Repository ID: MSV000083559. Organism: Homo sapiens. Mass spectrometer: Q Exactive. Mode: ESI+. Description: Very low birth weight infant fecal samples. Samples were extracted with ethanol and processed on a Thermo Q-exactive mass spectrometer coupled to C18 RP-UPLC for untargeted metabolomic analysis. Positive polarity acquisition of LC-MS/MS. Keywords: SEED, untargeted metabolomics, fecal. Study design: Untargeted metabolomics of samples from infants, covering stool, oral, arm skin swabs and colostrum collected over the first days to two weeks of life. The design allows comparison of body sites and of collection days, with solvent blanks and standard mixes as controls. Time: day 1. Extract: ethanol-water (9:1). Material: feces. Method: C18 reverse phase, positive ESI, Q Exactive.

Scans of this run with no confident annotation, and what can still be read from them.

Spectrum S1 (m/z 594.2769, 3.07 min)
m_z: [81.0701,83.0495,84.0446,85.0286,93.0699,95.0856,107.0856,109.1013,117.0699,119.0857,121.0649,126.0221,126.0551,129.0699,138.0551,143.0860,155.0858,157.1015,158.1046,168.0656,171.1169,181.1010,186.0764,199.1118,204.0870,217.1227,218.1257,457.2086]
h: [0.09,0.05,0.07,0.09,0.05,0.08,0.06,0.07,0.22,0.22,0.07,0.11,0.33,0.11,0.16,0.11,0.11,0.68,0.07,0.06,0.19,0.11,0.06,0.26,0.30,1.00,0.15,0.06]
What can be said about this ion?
By mass alone: 171.1169 C13H15+, 157.1015 C12H13+, 155.0858 C12H11+, 143.0860 C11H11+, 129.0699 C10H9+, 119.0857 C9H11+, 117.0699 C9H9+, 109.1013 C8H13+, 107.0856 C8H11+, 95.0856 C7H11+, 93.0699 C7H9+, 85.0286 C4H5O2+, 84.0446 C4H6NO+, 81.0701 C6H9+.

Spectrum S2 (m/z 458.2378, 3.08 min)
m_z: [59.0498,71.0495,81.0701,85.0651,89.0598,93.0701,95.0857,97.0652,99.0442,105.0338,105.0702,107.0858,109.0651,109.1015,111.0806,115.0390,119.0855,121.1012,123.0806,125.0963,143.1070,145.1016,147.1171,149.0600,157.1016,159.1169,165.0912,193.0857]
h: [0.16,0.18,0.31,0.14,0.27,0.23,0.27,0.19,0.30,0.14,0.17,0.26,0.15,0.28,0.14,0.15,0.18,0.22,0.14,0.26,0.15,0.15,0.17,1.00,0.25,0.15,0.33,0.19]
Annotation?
Likely formula C22H32O9 ([M+NH4]+, ion C22H36NO9+). A better scan would help confirm this. Estimated probability 0.82.
Assigned peaks: 193.0857 C11H13O3+; 165.0912 C10H13O2+; 159.1169 C12H15+; 157.1016 C12H13+; 149.0600 C9H9O2+; 147.1171 C11H15+; 145.1016 C11H13+; 143.1070 C8H15O2+; 125.0963 C8H13O+; 123.0806 C8H11O+; 121.1012 C9H13+; 119.0855 C9H11+; 115.0390 C5H7O3+; 111.0806 C7H11O+; 109.1015 C8H13+; 109.0651 C7H9O+; 107.0858 C8H11+; 105.0702 C8H9+; 105.0338 C7H5O+; 99.0442 C5H7O2+; 97.0652 C6H9O+; 95.0857 C7H11+; 93.0701 C7H9+; 89.0598 C4H9O2+; 85.0651 C5H9O+; 81.0701 C6H9+; 71.0495 C4H7O+; 59.0498 C3H7O+

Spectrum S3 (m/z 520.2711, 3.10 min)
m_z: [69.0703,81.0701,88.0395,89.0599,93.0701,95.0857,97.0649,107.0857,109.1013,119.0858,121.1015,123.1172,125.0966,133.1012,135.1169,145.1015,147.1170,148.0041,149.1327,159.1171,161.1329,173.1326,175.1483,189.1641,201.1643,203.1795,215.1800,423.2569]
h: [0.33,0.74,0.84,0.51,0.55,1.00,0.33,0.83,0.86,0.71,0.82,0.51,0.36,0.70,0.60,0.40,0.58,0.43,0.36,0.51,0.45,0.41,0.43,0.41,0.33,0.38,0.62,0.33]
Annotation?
By mass alone: 173.1326 C13H17+, 161.1329 C12H17+, 159.1171 C12H15+, 149.1327 C11H17+, 147.1170 C11H15+, 145.1015 C11H13+, 135.1169 C10H15+, 133.1012 C10H13+, 123.1172 C9H15+, 121.1015 C9H13+, 119.0858 C9H11+, 109.1013 C8H13+, 107.0857 C8H11+, 95.0857 C7H11+, 93.0701 C7H9+, 89.0599 C4H9O2+, 88.0395 C3H6NO2+, 81.0701 C6H9+, 69.0703 C5H9+. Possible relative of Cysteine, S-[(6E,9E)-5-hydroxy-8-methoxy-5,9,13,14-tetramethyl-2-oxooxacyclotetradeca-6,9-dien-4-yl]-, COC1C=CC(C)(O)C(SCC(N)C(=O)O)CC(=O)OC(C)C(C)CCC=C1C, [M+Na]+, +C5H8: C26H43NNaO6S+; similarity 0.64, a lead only.

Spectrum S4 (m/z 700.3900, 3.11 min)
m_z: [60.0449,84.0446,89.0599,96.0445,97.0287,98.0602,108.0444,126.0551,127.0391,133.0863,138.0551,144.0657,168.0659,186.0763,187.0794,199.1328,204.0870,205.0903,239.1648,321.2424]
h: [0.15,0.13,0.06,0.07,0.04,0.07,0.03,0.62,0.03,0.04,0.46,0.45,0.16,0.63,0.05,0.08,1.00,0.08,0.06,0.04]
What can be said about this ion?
Best ion formula, uncertain: C35H58NO13+. Estimated probability 0.66.
Assigned peaks: 321.2424 C20H33O3+; 239.1648 C14H23O3+; 204.0870 C8H14NO5+; 199.1328 C11H19O3+; 186.0763 C8H12NO4+; 168.0659 C8H10NO3+; 144.0657 C6H10NO3+; 138.0551 C7H8NO2+; 126.0551 C6H8NO2+; 98.0602 C5H8NO+; 97.0287 C5H5O2+; 96.0445 C5H6NO+; 89.0599 C4H9O2+; 84.0446 C4H6NO+; 60.0449 C2H6NO+

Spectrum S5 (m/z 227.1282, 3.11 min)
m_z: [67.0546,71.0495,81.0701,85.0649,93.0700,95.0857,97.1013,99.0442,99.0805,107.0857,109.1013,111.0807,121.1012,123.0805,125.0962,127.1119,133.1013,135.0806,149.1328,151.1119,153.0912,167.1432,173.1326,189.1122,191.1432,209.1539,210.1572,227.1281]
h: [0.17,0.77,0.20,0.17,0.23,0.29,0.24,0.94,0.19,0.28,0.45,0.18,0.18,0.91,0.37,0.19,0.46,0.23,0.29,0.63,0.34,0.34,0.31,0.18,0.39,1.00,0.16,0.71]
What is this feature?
Composition C12H19O4+; not identified further. May be an in-source fragment. Estimated probability 0.98.
Assigned peaks: 227.1281 C12H19O4+ (precursor); 189.1122 C9H17O4+ (C3H2 lost); 153.0912 C9H13O2+ (C3H6O2 lost); 151.1119 C10H15O+ (C2H4O3 lost); 149.1328 C11H17+ (CH2O4 lost); 135.0806 C9H11O+ (C3H8O3 lost); 133.1013 C10H13+ (C2H6O4 lost); 127.1119 C8H15O+; 125.0962 C8H13O+; 123.0805 C8H11O+; 121.1012 C9H13+; 111.0807 C7H11O+; 109.1013 C8H13+; 107.0857 C8H11+; 99.0805 C6H11O+; 99.0442 C5H7O2+; 97.1013 C7H13+; 95.0857 C7H11+; 93.0700 C7H9+; 85.0649 C5H9O+; 81.0701 C6H9+; 71.0495 C4H7O+; 67.0546 C5H7+

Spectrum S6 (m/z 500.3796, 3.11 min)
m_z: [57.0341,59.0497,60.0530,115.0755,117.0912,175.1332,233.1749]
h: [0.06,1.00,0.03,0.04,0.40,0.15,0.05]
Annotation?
[M+NH4]+ of C24H50O9, probably PPG (8), CC(O)COC(C)COC(C)COC(C)COC(C)COC(C)COC(C)COC(C)CO. Estimated probability 0.72.
Assigned peaks: 233.1749 C12H25O4+; 175.1332 C9H19O3+; 117.0912 C6H13O2+; 59.0497 C3H7O+; 57.0341 C3H5O+
Possible structures for C24H50O9 [M+NH4]+ (probability): PPG (8), CC(O)COC(C)COC(C)COC(C)COC(C)COC(C)COC(C)COC(C)CO: 0.72; CC(O)COC(C)COC(C)COC(C)COCC(C)OCC(C)OCC(C)OCC(C)O: 0.06; other: 0.22

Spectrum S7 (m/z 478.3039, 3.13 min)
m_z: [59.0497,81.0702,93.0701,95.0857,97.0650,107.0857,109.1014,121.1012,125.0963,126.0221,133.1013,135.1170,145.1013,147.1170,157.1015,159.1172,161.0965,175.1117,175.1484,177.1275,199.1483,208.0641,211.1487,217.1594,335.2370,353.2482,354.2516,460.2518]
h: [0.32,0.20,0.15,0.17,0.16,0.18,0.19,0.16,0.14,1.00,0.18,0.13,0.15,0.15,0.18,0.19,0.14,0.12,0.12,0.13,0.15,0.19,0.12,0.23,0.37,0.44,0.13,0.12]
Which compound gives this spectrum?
Best ion formula, uncertain: C23H44NO9+. A better scan would help confirm this. Estimated probability 0.73.
Assigned peaks: 217.1594 C15H21O+; 211.1487 C16H19+; 199.1483 C15H19+; 177.1275 C12H17O+; 175.1484 C13H19+; 175.1117 C12H15O+; 161.0965 C11H13O+; 159.1172 C12H15+; 157.1015 C12H13+; 147.1170 C11H15+; 145.1013 C11H13+; 135.1170 C10H15+; 133.1013 C10H13+; 125.0963 C8H13O+; 121.1012 C9H13+; 109.1014 C8H13+; 107.0857 C8H11+; 97.0650 C6H9O+; 95.0857 C7H11+; 93.0701 C7H9+; 81.0702 C6H9+; 59.0497 C3H7O+

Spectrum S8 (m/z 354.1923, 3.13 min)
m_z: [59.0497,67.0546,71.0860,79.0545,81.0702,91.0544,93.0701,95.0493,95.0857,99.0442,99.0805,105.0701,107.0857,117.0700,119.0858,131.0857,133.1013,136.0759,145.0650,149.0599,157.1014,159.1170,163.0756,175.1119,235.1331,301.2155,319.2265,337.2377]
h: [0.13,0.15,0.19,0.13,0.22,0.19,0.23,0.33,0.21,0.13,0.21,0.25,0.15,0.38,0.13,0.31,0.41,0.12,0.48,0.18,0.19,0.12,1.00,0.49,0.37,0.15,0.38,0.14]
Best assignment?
Composition C18H28NO6+; not identified further. A better scan would help confirm this. Estimated probability 0.92.
Assigned peaks: 235.1331 C14H19O3+; 175.1119 C12H15O+; 163.0756 C10H11O2+; 159.1170 C12H15+; 157.1014 C12H13+; 149.0599 C9H9O2+; 145.0650 C10H9O+; 133.1013 C10H13+; 131.0857 C10H11+; 119.0858 C9H11+; 117.0700 C9H9+; 107.0857 C8H11+; 105.0701 C8H9+; 99.0805 C6H11O+; 99.0442 C5H7O2+; 95.0857 C7H11+; 95.0493 C6H7O+; 93.0701 C7H9+; 91.0544 C7H7+; 81.0702 C6H9+; 79.0545 C6H7+; 71.0860 C5H11+; 67.0546 C5H7+; 59.0497 C3H7O+

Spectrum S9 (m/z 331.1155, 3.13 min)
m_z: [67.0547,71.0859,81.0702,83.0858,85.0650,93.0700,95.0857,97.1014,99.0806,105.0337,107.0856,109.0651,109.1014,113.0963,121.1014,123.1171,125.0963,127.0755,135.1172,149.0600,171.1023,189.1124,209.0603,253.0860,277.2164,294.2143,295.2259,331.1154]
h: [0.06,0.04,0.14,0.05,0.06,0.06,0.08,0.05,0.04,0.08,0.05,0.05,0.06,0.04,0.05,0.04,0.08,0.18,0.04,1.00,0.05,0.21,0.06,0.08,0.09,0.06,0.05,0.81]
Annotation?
Best ion formula, uncertain: C18H19O6+. A better scan would help confirm this. Estimated probability 0.53.
Assigned peaks: 331.1154 C18H19O6+ (precursor); 253.0860 C16H13O3+ (C2H6O3 lost); 209.0603 C14H9O2+; 149.0600 C9H9O2+; 127.0755 C7H11O2+; 125.0963 C8H13O+; 121.1014 C9H13+; 113.0963 C7H13O+; 109.1014 C8H13+; 109.0651 C7H9O+; 107.0856 C8H11+; 105.0337 C7H5O+; 99.0806 C6H11O+; 97.1014 C7H13+; 95.0857 C7H11+; 93.0700 C7H9+; 85.0650 C5H9O+; 83.0858 C6H11+; 81.0702 C6H9+; 71.0859 C5H11+; 67.0547 C5H7+

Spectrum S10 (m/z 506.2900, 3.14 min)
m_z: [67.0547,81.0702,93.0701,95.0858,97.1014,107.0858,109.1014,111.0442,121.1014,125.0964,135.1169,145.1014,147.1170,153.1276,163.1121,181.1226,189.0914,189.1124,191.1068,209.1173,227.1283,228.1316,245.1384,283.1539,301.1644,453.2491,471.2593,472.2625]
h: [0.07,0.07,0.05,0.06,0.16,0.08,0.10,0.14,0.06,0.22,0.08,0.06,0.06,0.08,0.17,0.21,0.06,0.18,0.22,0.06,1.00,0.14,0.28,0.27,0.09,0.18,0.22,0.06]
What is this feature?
By mass alone: 147.1170 C11H15+, 145.1014 C11H13+, 135.1169 C10H15+, 121.1014 C9H13+, 109.1014 C8H13+, 107.0858 C8H11+, 97.1014 C7H13+, 95.0858 C7H11+, 93.0701 C7H9+, 81.0702 C6H9+, 67.0547 C5H7+.

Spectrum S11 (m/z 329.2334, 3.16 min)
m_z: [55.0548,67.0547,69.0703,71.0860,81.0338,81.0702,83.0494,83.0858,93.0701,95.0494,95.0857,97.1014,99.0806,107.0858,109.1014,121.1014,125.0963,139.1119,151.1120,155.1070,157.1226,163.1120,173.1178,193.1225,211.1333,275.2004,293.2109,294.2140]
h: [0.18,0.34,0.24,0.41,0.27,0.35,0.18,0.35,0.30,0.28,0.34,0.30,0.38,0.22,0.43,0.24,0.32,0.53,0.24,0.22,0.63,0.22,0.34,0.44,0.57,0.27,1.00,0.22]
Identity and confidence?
Precursor loses 3 H2O to 275.2004. By mass alone: 121.1014 C9H13+, 109.1014 C8H13+, 107.0858 C8H11+, 97.1014 C7H13+, 95.0857 C7H11+, 93.0701 C7H9+, 83.0858 C6H11+, 81.0702 C6H9+, 71.0860 C5H11+, 69.0703 C5H9+, 67.0547 C5H7+, 55.0548 C4H7+.

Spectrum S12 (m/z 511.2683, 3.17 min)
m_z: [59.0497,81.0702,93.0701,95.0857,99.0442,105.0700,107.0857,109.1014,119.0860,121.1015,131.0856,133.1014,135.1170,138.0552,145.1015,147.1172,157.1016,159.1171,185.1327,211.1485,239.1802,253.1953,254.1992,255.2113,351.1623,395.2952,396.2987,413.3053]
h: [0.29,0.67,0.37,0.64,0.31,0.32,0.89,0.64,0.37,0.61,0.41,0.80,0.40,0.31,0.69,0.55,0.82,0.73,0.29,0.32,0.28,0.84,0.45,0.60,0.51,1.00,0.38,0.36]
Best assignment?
Likely formula C27H42O7S ([M+H]+, ion C27H43O7S+). Estimated probability 0.73.
Assigned peaks: 413.3053 C27H41O3+ (H2O4S lost); 351.1623 C19H27O4S+; 255.2113 C19H27+; 253.1953 C19H25+; 239.1802 C18H23+; 211.1485 C16H19+; 185.1327 C14H17+; 159.1171 C12H15+; 157.1016 C12H13+; 147.1172 C11H15+; 145.1015 C11H13+; 135.1170 C10H15+; 133.1014 C10H13+; 131.0856 C10H11+; 121.1015 C9H13+; 119.0860 C9H11+; 109.1014 C8H13+; 107.0857 C8H11+; 105.0700 C8H9+; 99.0442 C5H7O2+; 95.0857 C7H11+; 93.0701 C7H9+; 81.0702 C6H9+; 59.0497 C3H7O+

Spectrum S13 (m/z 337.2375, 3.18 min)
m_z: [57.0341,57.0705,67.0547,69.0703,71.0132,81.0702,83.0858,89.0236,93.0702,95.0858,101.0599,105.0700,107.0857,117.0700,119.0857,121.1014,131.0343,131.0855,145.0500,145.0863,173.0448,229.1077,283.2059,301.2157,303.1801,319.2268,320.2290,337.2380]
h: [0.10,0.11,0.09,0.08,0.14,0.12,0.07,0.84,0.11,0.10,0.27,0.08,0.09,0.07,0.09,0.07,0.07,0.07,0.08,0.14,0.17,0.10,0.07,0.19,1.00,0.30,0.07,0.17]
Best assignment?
Likely formula C20H32O4 ([M+H]+, ion C20H33O4+). Estimated probability 0.85.
Assigned peaks: 337.2380 C20H33O4+ (precursor); 319.2268 C20H31O3+ (H2O lost); 301.2157 C20H29O2+ (2 H2O lost); 283.2059 C20H27O+ (3 H2O lost); 145.0863 C7H13O3+; 145.0500 C6H9O4+; 131.0855 C10H11+; 131.0343 C5H7O4+; 121.1014 C9H13+; 119.0857 C9H11+; 117.0700 C9H9+; 107.0857 C8H11+; 105.0700 C8H9+; 101.0599 C5H9O2+; 95.0858 C7H11+; 93.0702 C7H9+; 89.0236 C3H5O3+; 83.0858 C6H11+; 81.0702 C6H9+; 71.0132 C3H3O2+; 69.0703 C5H9+; 67.0547 C5H7+; 57.0705 C4H9+; 57.0341 C3H5O+
Possible structures for C20H32O4 [M+H]+ (probability): Prostaglandin A1, CCCCCC(O)C=CC1C=CC(=O)C1CCCCCCC(=O)O: 0.20; other: 0.80

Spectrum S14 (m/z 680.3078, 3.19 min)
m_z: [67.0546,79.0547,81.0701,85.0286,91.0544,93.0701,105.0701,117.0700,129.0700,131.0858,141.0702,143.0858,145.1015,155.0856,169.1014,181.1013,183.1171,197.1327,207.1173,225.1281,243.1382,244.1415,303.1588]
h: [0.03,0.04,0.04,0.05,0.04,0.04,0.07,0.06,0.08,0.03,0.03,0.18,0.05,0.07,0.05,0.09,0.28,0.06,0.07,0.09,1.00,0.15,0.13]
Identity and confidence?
By mass alone: 169.1014 C13H13+, 155.0856 C12H11+, 145.1015 C11H13+, 143.0858 C11H11+, 129.0700 C10H9+, 117.0700 C9H9+, 105.0701 C8H9+, 85.0286 C4H5O2+. Formula candidates: C37H46NO11+ (94% of fragment height).

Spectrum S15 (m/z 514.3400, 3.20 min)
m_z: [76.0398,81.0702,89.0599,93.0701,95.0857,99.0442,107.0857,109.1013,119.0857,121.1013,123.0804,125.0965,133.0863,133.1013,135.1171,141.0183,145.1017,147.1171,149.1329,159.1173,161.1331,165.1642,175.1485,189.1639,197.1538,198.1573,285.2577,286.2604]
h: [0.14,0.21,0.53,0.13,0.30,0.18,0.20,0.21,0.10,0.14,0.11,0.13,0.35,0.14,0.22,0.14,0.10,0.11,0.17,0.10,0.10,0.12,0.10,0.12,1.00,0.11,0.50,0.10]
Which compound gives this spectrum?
Tentatively Pregnanediol glucuronide, CC(O)C1CCC2C3CCC4CC(OC5OC(C(=O)O)C(O)C(O)C5O)CCC4(C)C3CCC12C or a related isomer (C27H44O8, [M+NH4]+). A better scan would help confirm this. Estimated probability 0.50.
Assigned peaks: 285.2577 C21H33+; 197.1538 C12H21O2+; 189.1639 C14H21+; 175.1485 C13H19+; 165.1642 C12H21+; 161.1331 C12H17+; 159.1173 C12H15+; 149.1329 C11H17+; 147.1171 C11H15+; 145.1017 C11H13+; 141.0183 C6H5O4+; 135.1171 C10H15+; 133.1013 C10H13+; 125.0965 C8H13O+; 123.0804 C8H11O+; 121.1013 C9H13+; 119.0857 C9H11+; 109.1013 C8H13+; 107.0857 C8H11+; 99.0442 C5H7O2+; 95.0857 C7H11+; 93.0701 C7H9+; 81.0702 C6H9+
Possible structures for C27H44O8 [M+NH4]+ (probability): Pregnanediol glucuronide, CC(O)C1CCC2C3CCC4CC(OC5OC(C(=O)O)C(O)C(O)C5O)CCC4(C)C3CCC12C: 0.50; CC(O)C1CCC2C3CCC4CC(OC5C(O)OC(C(=O)O)C(O)C5O)CCC4(C)C3CCC12C: 0.04; CC1CC2CC(OC3OC(C(=O)O)C(O)C(O)C3O)CCC2(C)C2CCC3(C)C(CCC3(C)O)C12: 0.03; CC(OC1OC(C(=O)O)C(O)C(O)C1O)C1CCC2C3CCC4CC(O)CCC4(C)C3CCC12C (in silico): 0.03; other: 0.40

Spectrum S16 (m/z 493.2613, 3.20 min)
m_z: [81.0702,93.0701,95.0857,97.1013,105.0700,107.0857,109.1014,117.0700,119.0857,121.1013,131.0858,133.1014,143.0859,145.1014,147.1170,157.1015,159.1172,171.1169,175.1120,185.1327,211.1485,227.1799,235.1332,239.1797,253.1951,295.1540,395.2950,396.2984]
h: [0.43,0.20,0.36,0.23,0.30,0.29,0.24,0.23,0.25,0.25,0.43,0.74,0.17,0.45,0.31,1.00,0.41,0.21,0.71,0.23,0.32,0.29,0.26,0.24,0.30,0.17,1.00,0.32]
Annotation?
Best ion formula, uncertain: C27H41O6S+. This ion alone may not settle the call. Estimated probability 0.72.
Assigned peaks: 395.2950 C27H39O2+ (H2O4S lost); 295.1540 C16H23O5+; 253.1951 C19H25+; 239.1797 C18H23+; 235.1332 C14H19O3+; 227.1799 C17H23+; 211.1485 C16H19+; 185.1327 C14H17+; 175.1120 C12H15O+; 171.1169 C13H15+; 159.1172 C12H15+; 157.1015 C12H13+; 147.1170 C11H15+; 145.1014 C11H13+; 143.0859 C11H11+; 133.1014 C10H13+; 131.0858 C10H11+; 121.1013 C9H13+; 119.0857 C9H11+; 117.0700 C9H9+; 109.1014 C8H13+; 107.0857 C8H11+; 105.0700 C8H9+; 97.1013 C7H13+; 95.0857 C7H11+; 93.0701 C7H9+; 81.0702 C6H9+

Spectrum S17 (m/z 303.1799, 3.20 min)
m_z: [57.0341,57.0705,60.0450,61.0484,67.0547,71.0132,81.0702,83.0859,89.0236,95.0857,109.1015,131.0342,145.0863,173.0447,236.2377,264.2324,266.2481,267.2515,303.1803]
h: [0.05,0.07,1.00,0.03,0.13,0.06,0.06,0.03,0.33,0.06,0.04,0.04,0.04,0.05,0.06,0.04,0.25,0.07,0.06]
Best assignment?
Best ion formula, uncertain: C15H27O6+. Some main peaks are unassigned, so the spectrum may be mixed.

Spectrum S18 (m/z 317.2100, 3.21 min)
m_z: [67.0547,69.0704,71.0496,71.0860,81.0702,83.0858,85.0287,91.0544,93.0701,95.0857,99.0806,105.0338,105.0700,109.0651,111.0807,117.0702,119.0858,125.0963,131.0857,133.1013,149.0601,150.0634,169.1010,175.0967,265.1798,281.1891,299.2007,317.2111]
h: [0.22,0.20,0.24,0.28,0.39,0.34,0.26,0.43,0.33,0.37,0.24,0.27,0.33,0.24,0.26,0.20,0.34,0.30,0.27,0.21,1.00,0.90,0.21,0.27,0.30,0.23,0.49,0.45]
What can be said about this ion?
Best ion formula, uncertain: C20H29O3+. Estimated probability 0.82.
Assigned peaks: 317.2111 C20H29O3+ (precursor); 299.2007 C20H27O2+ (H2O lost); 281.1891 C20H25O+ (2 H2O lost); 265.1798 C16H25O3+ (C4H4 lost); 169.1010 C13H13+; 149.0601 C9H9O2+; 133.1013 C10H13+; 131.0857 C10H11+; 125.0963 C8H13O+; 119.0858 C9H11+; 117.0702 C9H9+; 111.0807 C7H11O+; 109.0651 C7H9O+; 105.0700 C8H9+; 105.0338 C7H5O+; 99.0806 C6H11O+; 95.0857 C7H11+; 93.0701 C7H9+; 91.0544 C7H7+; 85.0287 C4H5O2+; 83.0858 C6H11+; 81.0702 C6H9+; 71.0860 C5H11+; 71.0496 C4H7O+; 69.0704 C5H9+; 67.0547 C5H7+

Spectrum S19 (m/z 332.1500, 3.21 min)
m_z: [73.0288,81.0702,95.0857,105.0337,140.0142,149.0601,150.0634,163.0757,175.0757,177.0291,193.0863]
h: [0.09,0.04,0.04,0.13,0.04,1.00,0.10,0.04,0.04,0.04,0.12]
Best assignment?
[M+NH4]+ of C18H18O5; best candidate, uncertain: Diethylene glycol dibenzoate, O=C(OCCOCCOC(=O)c1ccccc1)c1ccccc1. Estimated probability 0.65.
Assigned peaks: 193.0863 C11H13O3+; 175.0757 C11H11O2+; 163.0757 C10H11O2+; 149.0601 C9H9O2+; 105.0337 C7H5O+; 73.0288 C3H5O2+
Possible structures for C18H18O5 [M+NH4]+ (probability): Diethylene glycol dibenzoate, O=C(OCCOCCOC(=O)c1ccccc1)c1ccccc1: 0.65; other: 0.35
